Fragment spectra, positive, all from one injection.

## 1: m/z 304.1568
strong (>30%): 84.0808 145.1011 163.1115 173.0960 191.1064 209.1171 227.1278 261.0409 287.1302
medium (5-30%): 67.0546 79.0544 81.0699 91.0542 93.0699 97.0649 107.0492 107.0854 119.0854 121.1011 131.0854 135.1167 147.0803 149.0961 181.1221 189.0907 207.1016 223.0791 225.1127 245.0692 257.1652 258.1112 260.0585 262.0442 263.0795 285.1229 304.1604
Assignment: Tentative formulas, best first: C14H26NO4S+ 0.69. Under C14H26NO4S+: peaks explained: 287.1302 C14H23O4S+, 227.1278 C12H19O4+, 225.1127 C12H17O4+, 223.0791 C12H15O2S+, 209.1171 C12H17O3+, 207.1016 C12H15O3+, 191.1064 C12H15O2+, 189.0907 C12H13O2+, 181.1221 C11H17O2+, 173.0960 C12H13O+, 163.1115 C11H15O+, 149.0961 C10H13O+, 147.0803 C10H11O+, 145.1011 C11H13+, 135.1167 C10H15+, 131.0854 C10H11+, 121.1011 C9H13+, 119.0854 C9H11+, 107.0854 C8H11+, 107.0492 C7H7O+, 97.0649 C6H9O+, 93.0699 C7H9+, 91.0542 C7H7+, 81.0699 C6H9+, 79.0544 C6H7+, 67.0546 C5H7+. Neutral losses: NH3 to 287.1302. Observed at 3.2 min.

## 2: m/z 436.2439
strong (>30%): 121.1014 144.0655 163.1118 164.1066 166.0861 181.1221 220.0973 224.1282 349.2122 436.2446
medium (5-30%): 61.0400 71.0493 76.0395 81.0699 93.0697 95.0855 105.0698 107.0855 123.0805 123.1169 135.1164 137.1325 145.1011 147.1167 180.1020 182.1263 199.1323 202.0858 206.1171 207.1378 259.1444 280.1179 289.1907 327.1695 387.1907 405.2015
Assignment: Ion formula probably C22H34N3O6+. Observed at 3.2 min.
Peak formulas, by exact mass: 71.0493 C4H7O+; 76.0395 C2H6NO2+; 81.0699 C6H9+; 93.0697 C7H9+; 95.0855 C7H11+; 105.0698 C8H9+; 107.0855 C8H11+; 121.1014 C9H13+; 123.0805 C8H11O+; 123.1169 C9H15+; 135.1164 C10H15+; 137.1325 C10H17+; 144.0655 C6H10NO3+; 145.1011 C11H13+; 147.1167 C11H15+; 163.1118 C11H15O+; 164.1066 C10H14NO+; 166.0861 C9H12NO2+; 180.1020 C10H14NO2+; 181.1221 C11H17O2+; 199.1323 C11H19O3+; 202.0858 C12H12NO2+; 206.1171 C12H16NO2+; 207.1378 C13H19O2+; 220.0973 C12H14NO3+; 224.1282 C12H18NO3+; 259.1444 C15H19N2O2+; 280.1179 C14H18NO5+; 289.1907 C17H25N2O2+; 327.1695 C19H23N2O3+; 349.2122 C19H29N2O4+ loss of C3H5NO2; 387.1907 C21H27N2O5+ loss of CH7NO; 405.2015 C21H29N2O6+ loss of CH5N; 436.2446 precursor

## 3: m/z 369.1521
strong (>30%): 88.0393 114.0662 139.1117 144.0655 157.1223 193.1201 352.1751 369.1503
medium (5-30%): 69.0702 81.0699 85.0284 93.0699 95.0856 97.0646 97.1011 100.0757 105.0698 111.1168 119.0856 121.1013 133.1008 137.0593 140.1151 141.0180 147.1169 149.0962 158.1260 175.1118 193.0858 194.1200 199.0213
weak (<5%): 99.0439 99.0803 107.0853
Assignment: Ion C16H26NaO8+, likely [M+Na]+ of C16H26O8; structure open. A better scan would help confirm this. Observed at 3.2 min.
Peak formulas, by exact mass: 69.0702 C5H9+; 81.0699 C6H9+; 85.0284 C4H5O2+; 93.0699 C7H9+; 95.0856 C7H11+; 97.0646 C6H9O+; 97.1011 C7H13+; 99.0439 C5H7O2+; 99.0803 C6H11O+; 105.0698 C8H9+; 107.0853 C8H11+; 111.1168 C8H15+; 119.0856 C9H11+; 121.1013 C9H13+; 133.1008 C10H13+; 137.0593 C8H9O2+; 139.1117 C9H15O+; 141.0180 C6H5O4+; 147.1169 C11H15+; 149.0962 C10H13O+; 157.1223 C9H17O2+; 175.1118 C12H15O+; 193.0858 C11H13O3+; 193.1201 C10H18NaO2+; 199.0213 C6H8NaO6+; 369.1503 precursor

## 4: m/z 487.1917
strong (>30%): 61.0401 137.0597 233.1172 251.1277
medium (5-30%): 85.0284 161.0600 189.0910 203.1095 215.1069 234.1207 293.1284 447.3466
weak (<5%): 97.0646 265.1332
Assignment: Tentative formulas, best first: C21H31N2O11+ 0.65. Under C21H31N2O11+: assigned ions: 293.1284 C18H17N2O2+, 265.1332 C17H17N2O+, 251.1277 C14H19O4+, 233.1172 C14H17O3+, 215.1069 C14H15O2+, 189.0910 C12H13O2+, 161.0600 C10H9O2+, 137.0597 C8H9O2+, 97.0646 C6H9O+, 85.0284 C4H5O2+. Observed at 3.2 min.

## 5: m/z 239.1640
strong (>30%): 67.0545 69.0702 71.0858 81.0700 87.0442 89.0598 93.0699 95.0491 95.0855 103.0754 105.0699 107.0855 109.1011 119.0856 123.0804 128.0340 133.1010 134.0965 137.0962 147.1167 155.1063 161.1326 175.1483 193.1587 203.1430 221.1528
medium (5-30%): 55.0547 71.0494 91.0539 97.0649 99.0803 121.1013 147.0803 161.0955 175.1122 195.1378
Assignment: Ion formula C14H23O3+; adduct and structure open. Observed at 3.3 min.
Peak formulas, by exact mass: 55.0547 C4H7+; 67.0545 C5H7+; 69.0702 C5H9+; 71.0494 C4H7O+; 71.0858 C5H11+; 81.0700 C6H9+; 87.0442 C4H7O2+; 91.0539 C7H7+; 93.0699 C7H9+; 95.0491 C6H7O+; 95.0855 C7H11+; 97.0649 C6H9O+; 99.0803 C6H11O+; 103.0754 C5H11O2+; 105.0699 C8H9+; 107.0855 C8H11+; 109.1011 C8H13+; 119.0856 C9H11+; 121.1013 C9H13+; 123.0804 C8H11O+; 133.1010 C10H13+; 137.0962 C9H13O+; 147.1167 C11H15+ loss of C3H8O3; 155.1063 C9H15O2+ loss of C5H8O; 161.0955 C11H13O+ loss of C3H10O2; 161.1326 C12H17+ loss of C2H6O3; 175.1122 C12H15O+ loss of C2H8O2; 175.1483 C13H19+ loss of CH2O2 + H2O; 193.1587 C13H21O+ loss of CH2O2; 195.1378 C12H19O2+ loss of C2H4O; 203.1430 C14H19O+ loss of 2 H2O; 221.1528 C14H21O2+ loss of H2O

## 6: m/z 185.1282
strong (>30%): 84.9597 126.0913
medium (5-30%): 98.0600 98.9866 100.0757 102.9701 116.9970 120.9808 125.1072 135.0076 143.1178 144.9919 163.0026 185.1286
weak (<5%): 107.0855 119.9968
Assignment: Ion C9H17N2O2+, likely [M+H]+ of C9H16N2O2; structure open. Observed at 3.3 min.
Structure candidates for C9H16N2O2 [M+H]+, most likely first: N-[3-(2-oxopyrrolidin-1-yl)propyl]acetamide, CC(=O)NCCCN1CCCC1=O: 46%; other: 54%
Peak formulas, by exact mass: 98.0600 C5H8NO+ loss of C4H9NO; 100.0757 C5H10NO+ loss of C4H7NO; 107.0855 C8H11+ loss of CH6N2O2; 125.1072 C7H13N2+ loss of C2H4O2; 126.0913 C7H12NO+ loss of C2H5NO; 143.1178 C7H15N2O+ loss of C2H2O; 185.1286 precursor

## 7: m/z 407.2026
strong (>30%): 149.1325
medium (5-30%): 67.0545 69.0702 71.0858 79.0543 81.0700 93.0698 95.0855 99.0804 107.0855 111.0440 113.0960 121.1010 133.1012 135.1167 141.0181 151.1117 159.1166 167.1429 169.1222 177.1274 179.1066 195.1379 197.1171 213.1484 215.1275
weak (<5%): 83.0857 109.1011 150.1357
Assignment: Ion formula probably C20H32NaO7+. Another ion of the same compound would help confirm this. Observed at 3.3 min.
Peak formulas, by exact mass: 67.0545 C5H7+; 69.0702 C5H9+; 71.0858 C5H11+; 79.0543 C6H7+; 81.0700 C6H9+; 83.0857 C6H11+; 93.0698 C7H9+; 95.0855 C7H11+; 99.0804 C6H11O+; 107.0855 C8H11+; 109.1011 C8H13+; 111.0440 C6H7O2+; 113.0960 C7H13O+; 121.1010 C9H13+; 133.1012 C10H13+; 135.1167 C10H15+; 141.0181 C6H5O4+; 149.1325 C11H17+; 151.1117 C10H15O+; 159.1166 C12H15+; 167.1429 C11H19O+; 169.1222 C10H17O2+; 177.1274 C12H17O+; 179.1066 C11H15O2+; 195.1379 C12H19O2+; 197.1171 C11H17O3+; 213.1484 C12H21O3+; 215.1275 C11H19O4+

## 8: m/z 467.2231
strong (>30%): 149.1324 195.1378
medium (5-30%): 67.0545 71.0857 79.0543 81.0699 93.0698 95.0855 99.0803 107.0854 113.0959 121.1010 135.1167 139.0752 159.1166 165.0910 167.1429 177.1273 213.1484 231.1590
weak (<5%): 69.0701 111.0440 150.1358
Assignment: Ion formula probably C19H35N2O11+. Observed at 3.3 min.
Peak formulas, by exact mass: 67.0545 C5H7+; 69.0701 C5H9+; 71.0857 C5H11+; 79.0543 C6H7+; 81.0699 C6H9+; 93.0698 C7H9+; 95.0855 C7H11+; 99.0803 C6H11O+; 107.0854 C8H11+; 111.0440 C6H7O2+; 113.0959 C7H13O+; 121.1010 C9H13+; 135.1167 C10H15+; 139.0752 C8H11O2+; 149.1324 C11H17+; 159.1166 C12H15+; 165.0910 C10H13O2+; 167.1429 C11H19O+; 177.1273 C12H17O+; 195.1378 C12H19O2+; 213.1484 C12H21O3+; 231.1590 C12H23O4+

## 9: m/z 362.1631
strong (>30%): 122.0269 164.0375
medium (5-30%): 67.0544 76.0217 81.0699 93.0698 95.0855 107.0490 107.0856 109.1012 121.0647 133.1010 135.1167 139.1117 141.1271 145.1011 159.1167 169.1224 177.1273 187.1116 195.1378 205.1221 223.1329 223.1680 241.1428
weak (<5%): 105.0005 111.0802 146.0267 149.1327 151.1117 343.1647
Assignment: Ion C16H28NO6S+, likely [M+H]+ of C16H27NO6S; structure open. Likely class: Carboxylic acids and derivatives. Observed at 3.3 min.
Peak formulas, by exact mass: 67.0544 C5H7+; 76.0217 C2H6NS+; 81.0699 C6H9+; 93.0698 C7H9+; 95.0855 C7H11+; 105.0005 C3H5O2S+; 107.0490 C7H7O+; 107.0856 C8H11+; 109.1012 C8H13+; 111.0802 C7H11O+; 121.0647 C8H9O+; 122.0269 C3H8NO2S+; 133.1010 C10H13+; 135.1167 C10H15+; 139.1117 C9H15O+; 141.1271 C9H17O+; 145.1011 C11H13+; 146.0267 C5H8NO2S+; 149.1327 C11H17+; 151.1117 C10H15O+; 159.1167 C12H15+; 164.0375 C5H10NO3S+; 169.1224 C10H17O2+; 177.1273 C12H17O+; 187.1116 C13H15O+; 195.1378 C12H19O2+; 205.1221 C13H17O2+; 223.1329 C13H19O3+; 241.1428 C13H21O4+

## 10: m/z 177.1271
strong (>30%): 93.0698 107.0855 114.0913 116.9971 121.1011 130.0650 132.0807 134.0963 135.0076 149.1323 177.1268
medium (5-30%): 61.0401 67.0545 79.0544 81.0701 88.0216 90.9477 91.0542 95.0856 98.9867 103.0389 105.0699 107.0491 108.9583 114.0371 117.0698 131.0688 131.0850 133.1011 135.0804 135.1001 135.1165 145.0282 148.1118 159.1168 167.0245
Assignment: Ion formula C12H17O+; adduct and structure open. Observed at 3.3 min.

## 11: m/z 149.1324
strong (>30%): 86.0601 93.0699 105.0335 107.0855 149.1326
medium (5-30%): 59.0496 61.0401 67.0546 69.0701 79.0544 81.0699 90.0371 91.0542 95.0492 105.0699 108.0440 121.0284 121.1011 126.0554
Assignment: Ion formula C11H17+; adduct and structure open. Observed at 3.3 min.

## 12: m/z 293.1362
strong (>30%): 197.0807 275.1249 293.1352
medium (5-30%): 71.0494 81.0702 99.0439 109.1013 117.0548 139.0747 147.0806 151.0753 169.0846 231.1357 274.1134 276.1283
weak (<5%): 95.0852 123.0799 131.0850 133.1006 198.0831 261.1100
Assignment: Ion formula probably C14H22NaO5+. Another ion of the same compound would help confirm this. Observed at 3.3 min.
Peak formulas, by exact mass: 71.0494 C4H7O+; 81.0702 C6H9+; 95.0852 C7H11+; 99.0439 C5H7O2+; 109.1013 C8H13+; 117.0548 C5H9O3+; 123.0799 C8H11O+; 131.0850 C10H11+; 133.1006 C10H13+; 139.0747 C8H11O2+; 147.0806 C10H11O+; 151.0753 C9H11O2+; 197.0807 C10H13O4+ loss of C4H9NaO; 231.1357 C13H20NaO2+ loss of CH2O3; 261.1100 C13H18NaO4+ loss of CH4O; 275.1249 C14H20NaO4+ loss of H2O; 293.1352 precursor

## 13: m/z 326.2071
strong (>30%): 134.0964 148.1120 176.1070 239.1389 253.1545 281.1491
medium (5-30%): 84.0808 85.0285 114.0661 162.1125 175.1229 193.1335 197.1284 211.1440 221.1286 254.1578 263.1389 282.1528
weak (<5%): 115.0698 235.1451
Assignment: Ion formula probably C16H28N3O4+. Observed at 3.3 min.
Peak formulas, by exact mass: 84.0808 C5H10N+; 85.0285 C4H5O2+; 114.0661 C4H8N3O+; 134.0964 C9H12N+; 148.1120 C10H14N+; 162.1125 C7H16NO3+; 175.1229 C11H15N2+; 176.1070 C11H14NO+; 193.1335 C11H17N2O+; 197.1284 C10H17N2O2+; 211.1440 C11H19N2O2+; 221.1286 C12H17N2O2+; 235.1451 C13H19N2O2+ loss of C3H9NO2; 239.1389 C12H19N2O3+ loss of C4H9NO; 253.1545 C13H21N2O3+ loss of C3H7NO; 263.1389 C14H19N2O3+ loss of C2H9NO; 281.1491 C14H21N2O4+ loss of C2H7N

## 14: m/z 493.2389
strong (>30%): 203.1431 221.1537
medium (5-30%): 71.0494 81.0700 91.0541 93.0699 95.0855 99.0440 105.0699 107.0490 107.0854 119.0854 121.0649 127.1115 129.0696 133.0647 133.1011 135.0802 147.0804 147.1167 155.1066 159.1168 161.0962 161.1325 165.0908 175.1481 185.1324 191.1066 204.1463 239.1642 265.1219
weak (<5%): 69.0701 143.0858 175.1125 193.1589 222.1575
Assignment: Tentative formulas, best first: C21H37N2O11+ 0.55. Under C21H37N2O11+: peaks explained: 265.1219 C18H17O2+, 239.1642 C14H23O3+, 221.1537 C14H21O2+, 203.1431 C14H19O+, 193.1589 C13H21O+, 191.1066 C12H15O2+, 185.1324 C14H17+, 175.1481 C13H19+, 175.1125 C12H15O+, 165.0908 C10H13O2+, 161.1325 C12H17+, 161.0962 C11H13O+, 159.1168 C12H15+, 155.1066 C9H15O2+, 147.1167 C11H15+, 147.0804 C10H11O+, 143.0858 C11H11+, 135.0802 C9H11O+, 133.1011 C10H13+, 133.0647 C9H9O+, 129.0696 C10H9+, 127.1115 C8H15O+, 121.0649 C8H9O+, 119.0854 C9H11+, 107.0854 C8H11+, 107.0490 C7H7O+, 105.0699 C8H9+, 99.0440 C5H7O2+, 95.0855 C7H11+, 93.0699 C7H9+, 91.0541 C7H7+, 81.0700 C6H9+, 71.0494 C4H7O+, 69.0701 C5H9+. Observed at 3.3 min.

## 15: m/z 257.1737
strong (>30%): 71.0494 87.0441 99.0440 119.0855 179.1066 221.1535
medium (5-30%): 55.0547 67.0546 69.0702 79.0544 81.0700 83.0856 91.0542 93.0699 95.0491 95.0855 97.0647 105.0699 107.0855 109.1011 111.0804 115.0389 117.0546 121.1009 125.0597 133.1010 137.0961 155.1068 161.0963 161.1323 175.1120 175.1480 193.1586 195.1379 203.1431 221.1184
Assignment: Ion formula C14H25O4+; adduct and structure open. A better scan would help confirm this. Observed at 3.4 min.
Peak formulas, by exact mass: 55.0547 C4H7+; 67.0546 C5H7+; 69.0702 C5H9+; 71.0494 C4H7O+; 79.0544 C6H7+; 81.0700 C6H9+; 83.0856 C6H11+; 87.0441 C4H7O2+; 91.0542 C7H7+; 93.0699 C7H9+; 95.0491 C6H7O+; 95.0855 C7H11+; 97.0647 C6H9O+; 99.0440 C5H7O2+; 105.0699 C8H9+; 107.0855 C8H11+; 109.1011 C8H13+; 111.0804 C7H11O+; 115.0389 C5H7O3+; 117.0546 C5H9O3+; 119.0855 C9H11+; 121.1009 C9H13+; 125.0597 C7H9O2+; 133.1010 C10H13+; 137.0961 C9H13O+; 155.1068 C9H15O2+; 161.0963 C11H13O+ loss of C3H12O3; 161.1323 C12H17+ loss of C2H8O4; 175.1120 C12H15O+ loss of C2H10O3; 175.1480 C13H19+ loss of CH6O4; 179.1066 C11H15O2+ loss of C3H10O2; 193.1586 C13H21O+ loss of CH2O2 + H2O; 195.1379 C12H19O2+ loss of C2H6O2; 203.1431 C14H19O+ loss of 3 H2O; 221.1535 C14H21O2+ loss of 2 H2O

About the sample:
Sample origin: Homo sapiens
Instrument: Q Exactive
Study design: Urine from children with or without type 1 diabetes and with normal weight or overweight was profiled by untargeted LC-MS/MS. The dataset served as a test set for Ion Identity Molecular Networking. Solvent blanks were included.
Material: urine
Method: C18 RP-UHPLC, positive mode, Q Exactive
Dataset: IIN - Seed Urine Data
